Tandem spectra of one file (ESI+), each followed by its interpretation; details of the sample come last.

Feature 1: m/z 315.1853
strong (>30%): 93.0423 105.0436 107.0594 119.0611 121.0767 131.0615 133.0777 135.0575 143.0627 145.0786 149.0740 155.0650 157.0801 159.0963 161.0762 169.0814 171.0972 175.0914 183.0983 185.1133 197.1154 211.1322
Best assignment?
No confident match or formula. tR 195 s.

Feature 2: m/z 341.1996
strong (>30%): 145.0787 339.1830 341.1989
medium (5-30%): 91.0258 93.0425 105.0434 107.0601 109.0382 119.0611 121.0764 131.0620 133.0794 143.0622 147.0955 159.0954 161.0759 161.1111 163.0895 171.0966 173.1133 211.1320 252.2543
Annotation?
Fragments with one fitting formula: 107.0601 C6H7N2+. tR 195 s.

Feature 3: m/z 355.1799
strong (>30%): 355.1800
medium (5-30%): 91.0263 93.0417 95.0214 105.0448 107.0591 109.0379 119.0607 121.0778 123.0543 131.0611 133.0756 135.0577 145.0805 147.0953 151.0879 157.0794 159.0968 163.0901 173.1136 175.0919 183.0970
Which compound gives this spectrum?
Fragments with one fitting formula: 119.0607 C7H7N2+, 105.0448 C6H5N2+. tR 196 s.

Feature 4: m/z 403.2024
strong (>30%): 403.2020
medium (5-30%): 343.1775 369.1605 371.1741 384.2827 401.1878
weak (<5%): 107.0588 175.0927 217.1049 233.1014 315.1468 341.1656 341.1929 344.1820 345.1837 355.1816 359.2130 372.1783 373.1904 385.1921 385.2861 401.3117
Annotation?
Losses from the precursor: H2O to 385.1921, CH2O to 373.1904. tR 196 s.

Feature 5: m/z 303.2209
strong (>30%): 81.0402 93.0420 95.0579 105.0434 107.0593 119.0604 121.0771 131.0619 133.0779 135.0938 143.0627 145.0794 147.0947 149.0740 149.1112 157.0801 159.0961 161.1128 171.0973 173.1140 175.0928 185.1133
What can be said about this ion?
No confident match or formula. tR 197 s.

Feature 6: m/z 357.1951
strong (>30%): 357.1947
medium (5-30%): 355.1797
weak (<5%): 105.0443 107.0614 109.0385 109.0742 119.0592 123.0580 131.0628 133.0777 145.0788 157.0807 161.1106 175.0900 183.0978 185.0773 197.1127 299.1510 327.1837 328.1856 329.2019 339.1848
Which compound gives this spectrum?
Losses from the precursor: H2O to 339.1848, CH2O to 327.1837. Fragments with one fitting formula: 105.0443 C6H5N2+. tR 197 s.

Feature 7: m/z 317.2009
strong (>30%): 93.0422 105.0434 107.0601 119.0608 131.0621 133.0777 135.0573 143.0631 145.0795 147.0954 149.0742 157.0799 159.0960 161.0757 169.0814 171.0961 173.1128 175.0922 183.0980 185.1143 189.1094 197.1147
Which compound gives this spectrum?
Fragments with one fitting formula: 119.0608 C7H7N2+, 107.0601 C6H7N2+. tR 198 s.

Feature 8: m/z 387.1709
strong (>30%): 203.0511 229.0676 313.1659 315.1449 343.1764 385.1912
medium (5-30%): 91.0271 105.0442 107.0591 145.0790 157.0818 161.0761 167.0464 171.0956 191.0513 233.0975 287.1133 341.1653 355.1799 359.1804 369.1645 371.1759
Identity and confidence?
Losses from the precursor: CH2O2 to 341.1653. Fragments with one fitting formula: 105.0442 C6H5N2+. tR 198 s.

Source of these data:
Organism or sample type: Sarcophyton glaucum
Acquired on: maXis
Extract: dichloromethane-methanol (1:1)
Method: C18 reverse phase, ESI positive, maXis
Setting: marine, 5-30 m depth
Material: soft coral, dried
Study: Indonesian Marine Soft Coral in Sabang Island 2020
Tags: Diterpenoid, Cembrane, Sabang Island
